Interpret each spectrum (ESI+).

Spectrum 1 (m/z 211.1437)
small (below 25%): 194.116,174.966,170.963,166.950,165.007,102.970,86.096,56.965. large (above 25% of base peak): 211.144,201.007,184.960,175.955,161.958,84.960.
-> The ion is C11H19N2O2+. This scan alone may not settle the call. Much of the strong signal is not assigned to this ion. Eluted at 152 s.

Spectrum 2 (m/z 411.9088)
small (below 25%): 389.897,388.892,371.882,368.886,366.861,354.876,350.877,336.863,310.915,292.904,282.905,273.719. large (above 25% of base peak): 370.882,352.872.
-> Likely inorganic or metal-containing ion. Eluted at 153 s.

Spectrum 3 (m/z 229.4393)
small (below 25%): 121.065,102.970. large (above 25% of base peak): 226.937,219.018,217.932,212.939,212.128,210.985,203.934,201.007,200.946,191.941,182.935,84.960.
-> Unknown. Eluted at 153 s.

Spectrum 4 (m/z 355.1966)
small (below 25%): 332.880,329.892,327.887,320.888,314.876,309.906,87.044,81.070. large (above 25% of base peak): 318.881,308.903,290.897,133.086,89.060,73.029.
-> C15H31O9+; most likely C15H30O9 as [M+H]+. No structure assigned. Eluted at 153 s.
Annotated peaks: 73.029 = C3H5O2+ | 81.070 = C6H9+ | 87.044 = C4H7O2+ | 89.060 = C4H9O2+ | 133.086 = C6H13O3+
Candidates for C15H30O9 [M+H]+, with the chance of each: O=C(O)CCOCCOCCOCCOCCOCCOCCO: 0.27 | O=COCCOCCOCCOCCOCCOCCOCCO (in silico): 0.12 | none of these: 0.61

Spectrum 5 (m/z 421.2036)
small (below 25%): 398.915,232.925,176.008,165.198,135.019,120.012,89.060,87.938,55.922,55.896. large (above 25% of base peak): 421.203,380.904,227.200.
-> The ion is C17H34NaO10+. Another ion of the same compound would help confirm this. Eluted at 154 s.

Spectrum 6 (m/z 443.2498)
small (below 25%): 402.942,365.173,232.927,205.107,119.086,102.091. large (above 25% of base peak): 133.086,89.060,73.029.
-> C19H39O11+; most likely C19H38O11 as [M+H]+. No structure assigned. Eluted at 154 s.
Annotated peaks: 73.029 = C3H5O2+ | 89.060 = C4H9O2+ | 119.086 = C9H11+ | 133.086 = C6H13O3+ | 205.107 = C9H17O5+
Candidates for C19H38O11 [M+H]+, with the chance of each: O=COCCOCCOCCOCCOCCOCCOCCOCCOCCO (in silico): 0.17 | O=C(O)CCOCCOCCOCCOCCOCCOCCOCCOCCO: 0.05 | none of these: 0.78

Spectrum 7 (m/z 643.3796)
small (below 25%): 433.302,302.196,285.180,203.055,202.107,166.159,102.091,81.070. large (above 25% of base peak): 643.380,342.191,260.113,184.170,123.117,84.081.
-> Small ions: 166.159 C11H20N+, 123.117 C9H15+, 84.081 C5H10N+, 81.070 C6H9+. Possible markers: 84.081 (lysine or pipecolate immonium). Tentative formulas, best first: C32H55N2O11+ 0.15. Eluted at 155 s.

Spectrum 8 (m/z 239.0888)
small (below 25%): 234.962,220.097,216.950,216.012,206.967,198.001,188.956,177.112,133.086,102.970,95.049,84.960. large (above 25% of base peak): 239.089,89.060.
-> Best ion formula, uncertain: C10H16NaO5+. The call may need more than this one scan. Eluted at 156 s.
Annotated peaks: 89.060 = C4H9O2+ | 133.086 = C6H13O3+ | 239.089 = precursor

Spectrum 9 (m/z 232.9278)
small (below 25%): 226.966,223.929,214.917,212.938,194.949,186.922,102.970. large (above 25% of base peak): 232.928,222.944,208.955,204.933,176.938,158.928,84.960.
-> Likely inorganic or metal-containing ion. Eluted at 157 s.

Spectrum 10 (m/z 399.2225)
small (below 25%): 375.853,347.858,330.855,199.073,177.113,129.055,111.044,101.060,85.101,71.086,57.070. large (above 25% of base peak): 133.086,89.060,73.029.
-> Best ion formula, uncertain: C17H35O10+. Eluted at 157 s.
Annotated peaks: 57.070 = C4H9+ | 71.086 = C5H11+ | 73.029 = C3H5O2+ | 85.101 = C6H13+ | 89.060 = C4H9O2+ | 101.060 = C5H9O2+ | 111.044 = C6H7O2+ | 129.055 = C6H9O3+ | 133.086 = C6H13O3+ | 177.113 = C8H17O4+
Candidates for C17H34O10 [M+H]+, with the chance of each: O=C(O)CCOCCOCCOCCOCCOCCOCCOCCO: 0.36 | none of these: 0.64

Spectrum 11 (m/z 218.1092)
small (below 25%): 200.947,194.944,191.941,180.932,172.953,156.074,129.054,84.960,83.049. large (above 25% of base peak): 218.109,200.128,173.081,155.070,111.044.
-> Best ion formula, uncertain: C9H14N4NaO+. What was isolated is the M+1 isotope of that ion. Eluted at 158 s.

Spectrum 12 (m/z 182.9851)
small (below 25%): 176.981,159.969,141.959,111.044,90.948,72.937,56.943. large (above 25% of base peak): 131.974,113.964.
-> Likely inorganic or metal-containing ion. Eluted at 159 s.

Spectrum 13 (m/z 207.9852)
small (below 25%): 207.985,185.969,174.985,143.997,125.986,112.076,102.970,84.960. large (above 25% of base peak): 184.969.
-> Likely inorganic or metal-containing ion. Eluted at 159 s.

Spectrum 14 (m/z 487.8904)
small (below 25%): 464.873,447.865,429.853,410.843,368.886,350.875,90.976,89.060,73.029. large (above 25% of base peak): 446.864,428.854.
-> Likely inorganic or metal-containing ion. Eluted at 159 s.

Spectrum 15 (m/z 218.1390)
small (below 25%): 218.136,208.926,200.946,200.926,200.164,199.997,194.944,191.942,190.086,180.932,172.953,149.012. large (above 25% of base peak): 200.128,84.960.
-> Best ion formula, uncertain: C10H20NO4+. Eluted at 161 s.
Annotated peaks: 200.128 = C10H18NO3+ (H2O lost) | 218.136 = precursor

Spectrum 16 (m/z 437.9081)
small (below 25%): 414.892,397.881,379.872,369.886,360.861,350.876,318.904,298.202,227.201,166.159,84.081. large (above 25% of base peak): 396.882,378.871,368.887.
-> Likely inorganic or metal-containing ion. Eluted at 161 s.

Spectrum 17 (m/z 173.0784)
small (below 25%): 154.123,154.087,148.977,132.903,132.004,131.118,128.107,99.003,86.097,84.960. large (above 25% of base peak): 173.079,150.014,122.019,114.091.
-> No annotation. Eluted at 161 s.

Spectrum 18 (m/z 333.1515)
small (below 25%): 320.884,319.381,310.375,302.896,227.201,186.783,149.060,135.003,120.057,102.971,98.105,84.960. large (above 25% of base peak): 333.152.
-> The ion is C13H26NaO8+. Another ion of the same compound would help confirm this. Eluted at 162 s.

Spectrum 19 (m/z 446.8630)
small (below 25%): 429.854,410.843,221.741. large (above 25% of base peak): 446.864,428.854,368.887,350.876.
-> Likely inorganic or metal-containing ion. Eluted at 162 s.

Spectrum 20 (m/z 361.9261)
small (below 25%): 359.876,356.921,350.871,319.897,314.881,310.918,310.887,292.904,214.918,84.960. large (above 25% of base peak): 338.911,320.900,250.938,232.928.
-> Likely inorganic or metal-containing ion. Eluted at 163 s.

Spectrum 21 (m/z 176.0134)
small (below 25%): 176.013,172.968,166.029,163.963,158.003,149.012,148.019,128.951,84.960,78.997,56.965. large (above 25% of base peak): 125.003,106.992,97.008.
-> Probably not a sample metabolite as such: calcium adduct ion, CaC6H6N3O+. Eluted at 164 s.

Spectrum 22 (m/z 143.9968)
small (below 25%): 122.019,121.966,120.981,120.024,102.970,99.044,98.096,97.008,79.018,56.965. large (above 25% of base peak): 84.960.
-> Likely inorganic or metal-containing ion. Eluted at 164 s.

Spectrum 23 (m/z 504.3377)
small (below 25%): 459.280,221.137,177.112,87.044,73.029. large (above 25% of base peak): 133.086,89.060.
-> Tentatively CCOCCOCCOCCOCCOCCOCCOCCOCCOCCOCCO (C22H46O11, [M+NH4]+). Likely class: Organooxygen compounds. Eluted at 164 s.
Annotated peaks: 87.044 = C4H7O2+ | 89.060 = C4H9O2+ | 133.086 = C6H13O3+ | 177.112 = C8H17O4+ | 459.280 = C20H43O11+ (C2H7N lost)
Candidates for C22H46O11 [M+NH4]+, with the chance of each: CCOCCOCCOCCOCCOCCOCCOCCOCCOCCOCCO: 0.64 | OCCOCCOCCOCCOCCCCOCCOCCOCCOCCOCCO: 0.03 | none of these: 0.33

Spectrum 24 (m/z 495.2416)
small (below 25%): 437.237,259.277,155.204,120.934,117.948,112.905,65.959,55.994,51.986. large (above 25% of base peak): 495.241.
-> Best ion formula, uncertain: C20H40NaO12+. This scan alone may not settle the call. Eluted at 165 s.

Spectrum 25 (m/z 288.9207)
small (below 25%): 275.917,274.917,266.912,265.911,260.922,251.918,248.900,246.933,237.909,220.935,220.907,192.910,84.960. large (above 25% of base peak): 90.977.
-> Likely inorganic or metal-containing ion. Eluted at 165 s.

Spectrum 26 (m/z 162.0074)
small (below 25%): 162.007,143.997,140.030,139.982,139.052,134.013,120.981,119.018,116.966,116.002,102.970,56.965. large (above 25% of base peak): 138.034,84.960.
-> Likely metal adduct ion. Eluted at 166 s.

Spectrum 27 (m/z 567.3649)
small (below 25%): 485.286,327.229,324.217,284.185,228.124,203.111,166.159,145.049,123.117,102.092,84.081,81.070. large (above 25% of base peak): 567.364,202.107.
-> C30H51N2O8+; most likely C30H50N2O8 as [M+H]+. No structure assigned. Eluted at 166 s.
Annotated peaks: 81.070 = C6H9+ | 84.081 = C5H10N+ | 123.117 = C9H15+ | 145.049 = C6H9O4+ | 202.107 = C9H16NO4+ | 228.124 = C11H18NO4+ | 324.217 = C18H30NO4+ | 485.286 = C24H41N2O8+ (C6H10 lost) | 567.364 = precursor

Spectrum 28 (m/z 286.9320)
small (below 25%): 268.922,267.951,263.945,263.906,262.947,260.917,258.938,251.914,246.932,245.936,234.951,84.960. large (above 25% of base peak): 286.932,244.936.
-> Likely inorganic or metal-containing ion. Eluted at 167 s.

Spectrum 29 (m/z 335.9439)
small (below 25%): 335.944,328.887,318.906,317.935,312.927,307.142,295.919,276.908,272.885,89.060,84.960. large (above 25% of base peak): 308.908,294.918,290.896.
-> Likely inorganic or metal-containing ion. Eluted at 170 s.

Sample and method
Mass spectrometer: Q Exactive
Study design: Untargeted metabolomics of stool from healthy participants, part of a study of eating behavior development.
Method: C18 RP-UHPLC, Q Exactive, positive mode
Run type: blank
Study: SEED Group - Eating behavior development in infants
Keywords: Metabolomics
